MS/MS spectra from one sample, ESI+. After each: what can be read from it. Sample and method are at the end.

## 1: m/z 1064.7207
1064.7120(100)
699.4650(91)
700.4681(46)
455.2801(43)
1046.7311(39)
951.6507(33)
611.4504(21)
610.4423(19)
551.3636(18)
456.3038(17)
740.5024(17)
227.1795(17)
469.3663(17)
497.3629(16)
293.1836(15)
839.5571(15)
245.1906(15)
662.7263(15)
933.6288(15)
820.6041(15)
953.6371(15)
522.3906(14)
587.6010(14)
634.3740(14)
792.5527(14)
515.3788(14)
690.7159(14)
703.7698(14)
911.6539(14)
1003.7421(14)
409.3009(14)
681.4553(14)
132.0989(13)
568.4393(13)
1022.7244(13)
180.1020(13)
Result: Ion formula probably C55H98N7O13+. It comes off at 579 s.
Peak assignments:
- 1064.7120 C55H98N7O13+ (precursor)
- 690.7159 C46H92NO2+
- 662.7263 C44H92N3+
- 587.6010 C38H75N4+
- 409.3009 C18H41N4O6+
- 245.1906 C17H25O+
- 227.1795 C17H23+
- 180.1020 C10H14NO2+
Candidates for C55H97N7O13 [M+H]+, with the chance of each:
- 15% CCC(C)C1NC(=O)C(CC(C)C)NC(=O)C(CC(=O)O)NC(=O)C(CC(C)C)NC(=O)C(CC(C)C)NC(=O)C(CC(C)C)NC(=O)C(CCC(=O)O)NC(=O)CC(CCCCCCCCCCC(C)C)OC1=O
- 5% Pumilacidin D, CC(C)CCCCCCCCCCCC1CC(O)=NC(CCC(=O)O)C(O)=NC(CC(C)C)C(O)=NC(CC(C)C)C(O)=NC(CC(C)C)C(O)=NC(CC(=O)O)C(O)=NC(CC(C)C)C(O)=NC(C(C)C)C(=O)O1
- 80% none of these

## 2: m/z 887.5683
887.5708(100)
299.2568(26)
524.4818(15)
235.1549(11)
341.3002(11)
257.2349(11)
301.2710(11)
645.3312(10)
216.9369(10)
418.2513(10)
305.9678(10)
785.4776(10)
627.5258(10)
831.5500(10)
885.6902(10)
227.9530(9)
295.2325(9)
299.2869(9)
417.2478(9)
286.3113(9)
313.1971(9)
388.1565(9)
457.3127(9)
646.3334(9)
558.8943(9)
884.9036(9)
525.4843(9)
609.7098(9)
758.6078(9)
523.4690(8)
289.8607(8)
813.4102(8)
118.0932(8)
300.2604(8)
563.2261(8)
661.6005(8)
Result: A weak lead: PI 38:4, C47H83O13P, [M+H]+. It comes off at 637 s.

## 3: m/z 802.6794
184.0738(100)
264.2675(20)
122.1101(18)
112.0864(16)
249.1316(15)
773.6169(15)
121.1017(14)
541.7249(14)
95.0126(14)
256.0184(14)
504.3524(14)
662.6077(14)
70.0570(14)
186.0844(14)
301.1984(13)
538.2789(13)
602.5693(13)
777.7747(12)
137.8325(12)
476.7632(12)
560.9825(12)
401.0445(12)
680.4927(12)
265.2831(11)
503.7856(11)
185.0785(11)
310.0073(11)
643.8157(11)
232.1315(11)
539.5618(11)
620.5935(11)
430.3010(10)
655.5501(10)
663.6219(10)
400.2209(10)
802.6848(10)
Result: Ion formula probably C45H93N3O6P+. It comes off at 802 s.

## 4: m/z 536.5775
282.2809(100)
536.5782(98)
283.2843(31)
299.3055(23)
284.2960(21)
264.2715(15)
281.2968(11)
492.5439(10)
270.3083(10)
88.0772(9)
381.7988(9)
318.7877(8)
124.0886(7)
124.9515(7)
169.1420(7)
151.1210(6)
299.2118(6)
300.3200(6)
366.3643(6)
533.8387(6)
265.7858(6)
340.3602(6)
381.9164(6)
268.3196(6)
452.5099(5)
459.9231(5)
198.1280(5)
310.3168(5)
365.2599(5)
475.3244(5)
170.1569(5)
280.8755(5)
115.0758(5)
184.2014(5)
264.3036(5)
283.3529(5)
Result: Ion formula probably C36H74NO+. It comes off at 657 s.
Peak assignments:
- 536.5782 C36H74NO+ (precursor)
- 340.3602 C22H46NO+ (loss of C14H28)
- 284.2960 C18H38NO+
- 282.2809 C18H36NO+
Candidates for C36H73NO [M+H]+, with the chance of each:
- 13% N-octadecyloctadecan-1-imine oxide, CCCCCCCCCCCCCCCCCC=[N+]([O-])CCCCCCCCCCCCCCCCCC
- 5% N-octadecyloctadecanamide, CCCCCCCCCCCCCCCCCCNC(=O)CCCCCCCCCCCCCCCCC
- 82% none of these

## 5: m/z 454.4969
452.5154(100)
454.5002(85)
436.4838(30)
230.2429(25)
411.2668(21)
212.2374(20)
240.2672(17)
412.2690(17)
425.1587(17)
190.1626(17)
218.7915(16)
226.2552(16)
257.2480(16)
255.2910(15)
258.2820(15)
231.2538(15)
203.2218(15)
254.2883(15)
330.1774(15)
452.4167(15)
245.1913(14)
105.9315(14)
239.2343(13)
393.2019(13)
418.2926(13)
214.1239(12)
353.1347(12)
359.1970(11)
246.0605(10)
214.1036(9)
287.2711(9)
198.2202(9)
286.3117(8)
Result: Ion formula probably C30H64NO+. A better scan would help confirm this. Some main peaks are unassigned, so the spectrum may be mixed. It comes off at 628 s.

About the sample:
Study organism: Homo sapiens
Acquired on: maXis
Study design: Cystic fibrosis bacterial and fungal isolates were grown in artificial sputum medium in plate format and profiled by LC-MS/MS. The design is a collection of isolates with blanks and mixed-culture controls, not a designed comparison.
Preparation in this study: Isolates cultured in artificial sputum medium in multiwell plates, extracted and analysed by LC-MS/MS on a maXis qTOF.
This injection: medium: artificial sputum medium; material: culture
Data set: CF Strains ASM Media
